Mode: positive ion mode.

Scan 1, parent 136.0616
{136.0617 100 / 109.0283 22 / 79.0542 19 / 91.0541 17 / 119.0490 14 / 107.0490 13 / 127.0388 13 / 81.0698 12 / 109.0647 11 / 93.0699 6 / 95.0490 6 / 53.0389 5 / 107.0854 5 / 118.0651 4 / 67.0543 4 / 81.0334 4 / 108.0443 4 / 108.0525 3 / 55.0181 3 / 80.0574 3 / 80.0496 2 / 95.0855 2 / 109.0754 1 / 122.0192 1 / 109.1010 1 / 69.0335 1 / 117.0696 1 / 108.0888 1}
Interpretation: Best ion formula, uncertain: C5H6N5+. Observed at 26 s.

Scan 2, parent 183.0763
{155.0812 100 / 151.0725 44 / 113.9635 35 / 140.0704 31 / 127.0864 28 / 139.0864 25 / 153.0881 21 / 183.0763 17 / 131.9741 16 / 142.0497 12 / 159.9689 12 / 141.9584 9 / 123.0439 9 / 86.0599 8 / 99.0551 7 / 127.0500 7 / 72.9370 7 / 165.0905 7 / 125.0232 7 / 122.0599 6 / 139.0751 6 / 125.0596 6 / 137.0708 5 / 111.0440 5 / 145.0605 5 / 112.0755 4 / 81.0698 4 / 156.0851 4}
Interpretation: [M+H-H2O]+ of C8H12N2O4; a weak lead is 4-(3-methyl-2,5-dioxoimidazolidin-1-yl)butanoic acid, CN1CC(=O)N(CCCC(=O)O)C1=O or something close to it. Observed at 32 s.
Ranked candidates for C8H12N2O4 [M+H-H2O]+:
4-(3-methyl-2,5-dioxoimidazolidin-1-yl)butanoic acid, CN1CC(=O)N(CCCC(=O)O)C1=O 0.38
other 0.62
Peak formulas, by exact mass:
183.0763 C8H11N2O3+ precursor
155.0812 C7H11N2O2+
145.0605 C5H9N2O3+
142.0497 C6H8NO3+
140.0704 C7H10NO2+
139.0864 C7H11N2O+
137.0708 C7H9N2O+
127.0864 C6H11N2O+
127.0500 C5H7N2O2+
125.0596 C7H9O2+
125.0232 C6H5O3+
123.0439 C7H7O2+
122.0599 C7H8NO+
112.0755 C6H10NO+
111.0440 C6H7O2+
99.0551 C4H7N2O+
86.0599 C4H8NO+
81.0698 C6H9+

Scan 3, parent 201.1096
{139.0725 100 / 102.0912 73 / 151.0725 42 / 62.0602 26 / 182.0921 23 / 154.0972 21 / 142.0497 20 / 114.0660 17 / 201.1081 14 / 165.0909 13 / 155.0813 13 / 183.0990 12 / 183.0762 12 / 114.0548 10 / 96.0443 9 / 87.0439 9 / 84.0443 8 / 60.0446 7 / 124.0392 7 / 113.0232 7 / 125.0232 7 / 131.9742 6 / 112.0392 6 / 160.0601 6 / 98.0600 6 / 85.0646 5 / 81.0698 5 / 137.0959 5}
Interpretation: Best ion formula, uncertain: C6H13N6O2+. Observed at 23 s.
Peak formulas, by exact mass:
201.1081 C6H13N6O2+ precursor
183.0990 C6H11N6O+
114.0660 C4H8N3O+
62.0602 C2H8NO+
60.0446 C2H6NO+

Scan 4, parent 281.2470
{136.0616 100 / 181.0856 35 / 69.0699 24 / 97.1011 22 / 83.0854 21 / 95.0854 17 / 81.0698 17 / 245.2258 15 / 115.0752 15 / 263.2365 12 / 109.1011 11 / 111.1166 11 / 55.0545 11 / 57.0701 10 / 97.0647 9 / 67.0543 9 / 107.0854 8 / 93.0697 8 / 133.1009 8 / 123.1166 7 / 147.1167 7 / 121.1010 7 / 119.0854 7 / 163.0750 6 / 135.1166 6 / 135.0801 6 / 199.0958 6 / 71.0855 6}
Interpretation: The ion is C18H33O2+. Observed at 24 s.
Peak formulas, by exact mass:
263.2365 C18H31O+
245.2258 C18H29+
147.1167 C11H15+
135.1166 C10H15+
135.0801 C9H11O+
133.1009 C10H13+
123.1166 C9H15+
121.1010 C9H13+
119.0854 C9H11+
115.0752 C6H11O2+
111.1166 C8H15+
109.1011 C8H13+
107.0854 C8H11+
97.1011 C7H13+
97.0647 C6H9O+
95.0854 C7H11+
93.0697 C7H9+
83.0854 C6H11+
81.0698 C6H9+
71.0855 C5H11+
69.0699 C5H9+
67.0543 C5H7+
57.0701 C4H9+
55.0545 C4H7+

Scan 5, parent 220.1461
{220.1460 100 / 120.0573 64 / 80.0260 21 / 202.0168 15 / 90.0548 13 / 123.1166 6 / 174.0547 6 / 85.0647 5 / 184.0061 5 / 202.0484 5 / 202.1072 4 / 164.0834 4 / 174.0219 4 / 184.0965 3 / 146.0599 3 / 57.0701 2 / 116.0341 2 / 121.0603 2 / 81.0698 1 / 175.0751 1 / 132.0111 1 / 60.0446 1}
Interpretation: Likely formula C11H22ClNO ([M+H]+, ion C11H23ClNO+). Observed at 30 s.
Ranked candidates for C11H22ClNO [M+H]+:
CC1(C)CC(O)CC(C)(C)N1CCCl (in silico) 0.21
other 0.79
Peak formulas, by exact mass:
220.1460 C11H23ClNO+ precursor
164.0834 C7H15ClNO+
123.1166 C9H15+
120.0573 C5H11ClN+
85.0647 C5H9O+
80.0260 C2H7ClN+

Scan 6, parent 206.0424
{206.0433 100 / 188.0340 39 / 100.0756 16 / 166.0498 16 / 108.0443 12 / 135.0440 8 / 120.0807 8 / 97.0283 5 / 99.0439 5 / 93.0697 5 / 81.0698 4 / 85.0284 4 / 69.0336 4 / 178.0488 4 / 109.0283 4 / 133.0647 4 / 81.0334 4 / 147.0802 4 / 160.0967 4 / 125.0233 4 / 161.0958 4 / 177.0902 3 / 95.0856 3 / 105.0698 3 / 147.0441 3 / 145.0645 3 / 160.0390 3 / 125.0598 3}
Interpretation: The ion is C8H9NNaO4+. This ion alone may not settle the call. Observed at 32 s.

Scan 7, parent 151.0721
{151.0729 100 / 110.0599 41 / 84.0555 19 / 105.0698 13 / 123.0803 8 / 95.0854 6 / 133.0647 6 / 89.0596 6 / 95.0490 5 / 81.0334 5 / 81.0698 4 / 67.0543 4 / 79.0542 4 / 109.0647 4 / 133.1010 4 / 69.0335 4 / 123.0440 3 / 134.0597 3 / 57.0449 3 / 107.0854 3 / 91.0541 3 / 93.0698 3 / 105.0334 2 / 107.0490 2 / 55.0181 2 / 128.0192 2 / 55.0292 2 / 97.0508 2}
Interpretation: Fragments with one fitting formula: 110.0599 C6H8NO+, 109.0647 C7H9O+, 107.0490 C7H7O+, 95.0854 C7H11+, 95.0490 C6H7O+, 89.0596 C4H9O2+, 84.0555 C3H6N3+, 81.0698 C6H9+, 81.0334 C5H5O+, 79.0542 C6H7+, 69.0335 C4H5O+, 67.0543 C5H7+, 57.0449 C2H5N2+. No confident formula. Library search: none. Observed at 23 s.

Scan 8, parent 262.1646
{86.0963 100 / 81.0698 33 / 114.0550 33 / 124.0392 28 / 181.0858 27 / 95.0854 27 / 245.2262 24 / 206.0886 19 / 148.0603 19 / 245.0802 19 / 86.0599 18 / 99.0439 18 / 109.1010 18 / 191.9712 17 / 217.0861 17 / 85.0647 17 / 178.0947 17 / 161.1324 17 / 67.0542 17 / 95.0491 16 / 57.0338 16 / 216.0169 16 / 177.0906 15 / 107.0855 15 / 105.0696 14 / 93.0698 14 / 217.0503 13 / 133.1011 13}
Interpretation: Best ion formula, uncertain: C12H24NO5+. Observed at 27 s.
Peak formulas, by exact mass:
181.0858 C10H13O3+
177.0906 C11H13O2+
148.0603 C5H10NO4+
133.1011 C10H13+
124.0392 C6H6NO2+
114.0550 C5H8NO2+
109.1010 C8H13+
107.0855 C8H11+
105.0696 C8H9+
99.0439 C5H7O2+
95.0854 C7H11+
95.0491 C6H7O+
93.0698 C7H9+
86.0963 C5H12N+
86.0599 C4H8NO+
85.0647 C5H9O+
81.0698 C6H9+
67.0542 C5H7+
57.0338 C3H5O+

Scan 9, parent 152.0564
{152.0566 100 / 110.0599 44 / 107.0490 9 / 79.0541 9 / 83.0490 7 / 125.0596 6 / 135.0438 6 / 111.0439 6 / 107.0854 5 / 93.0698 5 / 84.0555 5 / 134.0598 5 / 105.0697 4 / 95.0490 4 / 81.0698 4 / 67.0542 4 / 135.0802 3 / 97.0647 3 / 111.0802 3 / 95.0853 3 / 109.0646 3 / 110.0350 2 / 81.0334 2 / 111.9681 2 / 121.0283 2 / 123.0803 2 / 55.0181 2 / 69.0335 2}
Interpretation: Best ion formula, uncertain: C5H6N5O+. Observed at 23 s.

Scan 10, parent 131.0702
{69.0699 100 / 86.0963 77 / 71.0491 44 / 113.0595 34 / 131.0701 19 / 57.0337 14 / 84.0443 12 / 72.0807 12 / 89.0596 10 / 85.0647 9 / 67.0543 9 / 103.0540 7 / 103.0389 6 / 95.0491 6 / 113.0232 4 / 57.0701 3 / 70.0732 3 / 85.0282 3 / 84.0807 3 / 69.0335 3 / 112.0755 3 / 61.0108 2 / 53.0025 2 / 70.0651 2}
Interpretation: Losses from the precursor: H2O to 113.0595, C2H2O to 89.0596, C2H4O2 to 71.0491. Fragments with one fitting formula: 113.0595 C6H9O2+, 103.0389 C4H7O3+, 89.0596 C4H9O2+, 85.0647 C5H9O+, 84.0443 C4H6NO+, 71.0491 C4H7O+, 69.0699 C5H9+, 67.0543 C5H7+, 57.0337 C3H5O+. No confident formula. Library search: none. Observed at 28 s.

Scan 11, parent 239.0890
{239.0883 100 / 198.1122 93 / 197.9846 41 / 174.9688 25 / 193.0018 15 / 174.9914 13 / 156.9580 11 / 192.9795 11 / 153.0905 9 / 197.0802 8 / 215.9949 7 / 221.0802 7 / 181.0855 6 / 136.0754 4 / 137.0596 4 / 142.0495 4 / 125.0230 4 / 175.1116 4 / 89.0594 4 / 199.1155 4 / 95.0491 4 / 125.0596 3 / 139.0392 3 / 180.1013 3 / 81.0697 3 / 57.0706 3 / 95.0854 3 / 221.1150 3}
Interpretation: Best ion formula, uncertain: C10H16NaO5+. This ion alone may not settle the call. Much of the strong signal is not assigned to this ion. Observed at 24 s.

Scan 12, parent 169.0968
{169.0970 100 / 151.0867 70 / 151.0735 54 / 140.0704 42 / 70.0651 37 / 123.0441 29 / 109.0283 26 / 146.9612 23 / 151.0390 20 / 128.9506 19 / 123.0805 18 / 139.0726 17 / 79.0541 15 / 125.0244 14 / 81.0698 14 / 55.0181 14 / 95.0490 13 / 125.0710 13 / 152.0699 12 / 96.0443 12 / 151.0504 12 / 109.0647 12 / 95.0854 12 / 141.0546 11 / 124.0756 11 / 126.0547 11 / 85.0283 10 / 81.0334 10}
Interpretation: Best ion formula, uncertain: C8H13N2O2+. Observed at 29 s.
Peak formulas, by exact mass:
169.0970 C8H13N2O2+ precursor
152.0699 C8H10NO2+
151.0867 C8H11N2O+
140.0704 C7H10NO2+
126.0547 C6H8NO2+
125.0710 C6H9N2O+
124.0756 C7H10NO+
123.0441 C7H7O2+
109.0647 C7H9O+
109.0283 C6H5O2+
96.0443 C5H6NO+
95.0854 C7H11+
95.0490 C6H7O+
85.0283 C4H5O2+
81.0698 C6H9+
81.0334 C5H5O+
79.0541 C6H7+
70.0651 C4H8N+
55.0181 C3H3O+

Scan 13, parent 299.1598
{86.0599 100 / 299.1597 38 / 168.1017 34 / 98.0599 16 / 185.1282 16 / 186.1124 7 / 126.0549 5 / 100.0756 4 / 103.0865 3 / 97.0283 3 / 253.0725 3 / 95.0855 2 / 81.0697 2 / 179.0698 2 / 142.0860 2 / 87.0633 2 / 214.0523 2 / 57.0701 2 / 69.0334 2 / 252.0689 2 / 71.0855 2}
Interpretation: Best ion formula, uncertain: C14H23N2O5+. Observed at 31 s.
Peak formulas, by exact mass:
299.1597 C14H23N2O5+ precursor
186.1124 C9H16NO3+
185.1282 C9H17N2O2+
168.1017 C9H14NO2+
126.0549 C6H8NO2+
98.0599 C5H8NO+
86.0599 C4H8NO+

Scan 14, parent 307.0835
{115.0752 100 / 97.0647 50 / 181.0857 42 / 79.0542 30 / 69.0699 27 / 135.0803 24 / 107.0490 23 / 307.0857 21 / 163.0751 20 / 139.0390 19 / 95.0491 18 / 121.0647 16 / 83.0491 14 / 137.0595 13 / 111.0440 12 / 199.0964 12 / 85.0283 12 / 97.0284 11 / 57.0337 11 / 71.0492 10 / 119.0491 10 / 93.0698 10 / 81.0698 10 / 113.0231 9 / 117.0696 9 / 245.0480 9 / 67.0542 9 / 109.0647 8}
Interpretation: Candidate ion formulas, none certain: C12H19O7S+ 0.60. The first would be C12H18O7S as [M+H]+. Under C12H19O7S+: peaks explained: 245.0480 C10H13O5S+, 199.0964 C10H15O4+, 181.0857 C10H13O3+, 163.0751 C10H11O2+, 139.0390 C7H7O3+, 137.0595 C8H9O2+, 135.0803 C9H11O+, 121.0647 C8H9O+, 119.0491 C8H7O+, 117.0696 C9H9+, 115.0752 C6H11O2+, 113.0231 C5H5O3+, 111.0440 C6H7O2+, 109.0647 C7H9O+, 107.0490 C7H7O+, 97.0647 C6H9O+, 97.0284 C5H5O2+, 95.0491 C6H7O+, 93.0698 C7H9+, 85.0283 C4H5O2+, 83.0491 C5H7O+, 81.0698 C6H9+, 79.0542 C6H7+, 71.0492 C4H7O+, 69.0699 C5H9+, 67.0542 C5H7+, 57.0337 C3H5O+. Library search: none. Observed at 32 s.

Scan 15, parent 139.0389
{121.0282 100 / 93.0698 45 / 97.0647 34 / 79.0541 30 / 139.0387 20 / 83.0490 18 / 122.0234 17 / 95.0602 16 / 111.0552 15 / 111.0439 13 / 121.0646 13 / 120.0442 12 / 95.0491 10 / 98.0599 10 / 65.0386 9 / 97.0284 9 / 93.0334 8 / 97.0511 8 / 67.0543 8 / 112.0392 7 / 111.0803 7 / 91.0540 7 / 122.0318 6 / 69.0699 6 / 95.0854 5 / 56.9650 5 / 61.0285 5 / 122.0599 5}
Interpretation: Likely formula C7H6O3 ([M+H]+, ion C7H7O3+). Observed at 27 s.
Ranked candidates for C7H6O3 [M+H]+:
3-(furan-2-yl)prop-2-enoic acid, O=C(O)C=Cc1ccco1 0.06
5-(2-oxopropylidene)furan-2-one, CC(=O)C=C1C=CC(=O)O1 0.05
other 0.89
Peak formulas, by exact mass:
139.0387 C7H7O3+ precursor
121.0282 C7H5O2+
111.0439 C6H7O2+
97.0284 C5H5O2+
95.0491 C6H7O+
93.0334 C6H5O+
83.0490 C5H7O+
67.0543 C5H7+
65.0386 C5H5+

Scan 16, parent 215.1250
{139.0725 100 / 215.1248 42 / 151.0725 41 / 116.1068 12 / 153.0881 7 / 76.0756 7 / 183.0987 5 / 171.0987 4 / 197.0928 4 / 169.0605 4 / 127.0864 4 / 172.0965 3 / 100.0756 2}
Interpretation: [M+H]+ of C7H14N6O2; best candidate, uncertain: 2-N,4-N-bis(methoxymethyl)-1,3,5-triazine-2,4,6-triamine, COCNc1nc(N)nc(NCOC)n1. Likely class: Triazines. Observed at 31 s.
Ranked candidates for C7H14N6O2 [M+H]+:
2-N,4-N-bis(methoxymethyl)-1,3,5-triazine-2,4,6-triamine, COCNc1nc(N)nc(NCOC)n1 0.66
2-N,2-N-bis(methoxymethyl)-1,3,5-triazine-2,4,6-triamine, COCN(COC)c1nc(N)nc(N)n1 0.10
other 0.24
Peak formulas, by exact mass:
215.1248 C7H15N6O2+ precursor
183.0987 C6H11N6O+
76.0756 C3H10NO+

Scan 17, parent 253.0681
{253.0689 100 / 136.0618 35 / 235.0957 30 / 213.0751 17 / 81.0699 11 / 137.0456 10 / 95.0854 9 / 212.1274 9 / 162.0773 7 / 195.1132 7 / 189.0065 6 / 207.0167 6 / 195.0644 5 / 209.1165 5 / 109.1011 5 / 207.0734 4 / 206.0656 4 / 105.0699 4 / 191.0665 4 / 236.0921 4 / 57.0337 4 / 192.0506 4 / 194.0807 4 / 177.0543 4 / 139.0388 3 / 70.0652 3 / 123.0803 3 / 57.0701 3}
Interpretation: The ion is C10H14NaO6+. This scan alone may not settle the call. Observed at 32 s.

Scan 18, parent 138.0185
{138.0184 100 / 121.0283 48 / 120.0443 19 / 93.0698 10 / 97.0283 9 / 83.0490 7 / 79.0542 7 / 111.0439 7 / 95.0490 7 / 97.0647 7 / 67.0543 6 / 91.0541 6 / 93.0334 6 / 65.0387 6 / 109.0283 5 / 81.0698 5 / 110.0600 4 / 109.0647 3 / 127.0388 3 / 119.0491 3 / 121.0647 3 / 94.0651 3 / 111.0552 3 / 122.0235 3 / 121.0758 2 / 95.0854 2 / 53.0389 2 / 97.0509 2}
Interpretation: Best ion formula, uncertain: C6H4NO3+. May be an in-source fragment. Observed at 33 s.

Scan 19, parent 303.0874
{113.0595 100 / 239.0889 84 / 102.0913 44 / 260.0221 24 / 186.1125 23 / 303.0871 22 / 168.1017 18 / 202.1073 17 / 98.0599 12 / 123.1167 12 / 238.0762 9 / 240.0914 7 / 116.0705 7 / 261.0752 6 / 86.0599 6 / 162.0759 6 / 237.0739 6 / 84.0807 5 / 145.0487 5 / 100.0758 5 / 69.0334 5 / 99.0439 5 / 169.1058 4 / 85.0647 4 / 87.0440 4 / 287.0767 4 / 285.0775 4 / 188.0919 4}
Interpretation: Fragments with one fitting formula: 162.0759 C6H12NO4+, 116.0705 C5H10NO2+, 113.0595 C6H9O2+, 102.0913 C5H12NO+, 98.0599 C5H8NO+, 86.0599 C4H8NO+. No confident formula. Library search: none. Observed at 29 s.

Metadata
Species: Alternaria
Acquired on: Q Exactive
Study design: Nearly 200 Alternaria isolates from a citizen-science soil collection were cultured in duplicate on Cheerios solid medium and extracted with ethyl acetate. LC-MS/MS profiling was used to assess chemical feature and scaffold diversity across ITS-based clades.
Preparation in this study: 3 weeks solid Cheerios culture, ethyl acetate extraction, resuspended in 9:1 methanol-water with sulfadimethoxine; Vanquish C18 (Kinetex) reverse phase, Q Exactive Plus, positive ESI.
Material: fungal culture extract
Method: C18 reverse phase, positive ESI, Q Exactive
Time: 3 weeks
Extract: ethyl acetate
Title: Chemical and Genetic Fungal Diversity
Tags: LCMS, ALTERNARIA
Repository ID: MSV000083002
